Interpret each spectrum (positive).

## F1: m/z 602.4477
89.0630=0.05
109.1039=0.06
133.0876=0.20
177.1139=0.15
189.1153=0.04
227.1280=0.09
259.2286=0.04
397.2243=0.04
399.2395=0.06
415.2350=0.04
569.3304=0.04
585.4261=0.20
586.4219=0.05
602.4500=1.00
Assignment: Ion formula probably C29H64NO11+. Eluted at 5.6 min.

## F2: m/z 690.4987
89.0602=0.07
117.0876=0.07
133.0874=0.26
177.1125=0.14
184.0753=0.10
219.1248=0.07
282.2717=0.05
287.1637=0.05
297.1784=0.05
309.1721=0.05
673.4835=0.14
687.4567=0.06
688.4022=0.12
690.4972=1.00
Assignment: Low-mass fragments fit 89.0602 C4H9O2+. No confident formula. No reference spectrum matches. Eluted at 5.6 min.

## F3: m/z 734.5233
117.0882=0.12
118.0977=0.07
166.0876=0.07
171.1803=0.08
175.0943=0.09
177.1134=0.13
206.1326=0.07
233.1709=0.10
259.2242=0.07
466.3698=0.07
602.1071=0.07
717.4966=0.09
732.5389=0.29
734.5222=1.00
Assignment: Precursor loses NH3 to 717.4966. Low-mass fragments fit 118.0977 C4H12N3O+. No confident formula. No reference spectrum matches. Eluted at 5.6 min.

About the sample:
Organism or sample type: Homo sapiens
Acquired on: maXis
Preparation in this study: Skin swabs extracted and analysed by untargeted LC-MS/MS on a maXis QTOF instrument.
Material: skin swab
Clinical group: psoriasis
Study: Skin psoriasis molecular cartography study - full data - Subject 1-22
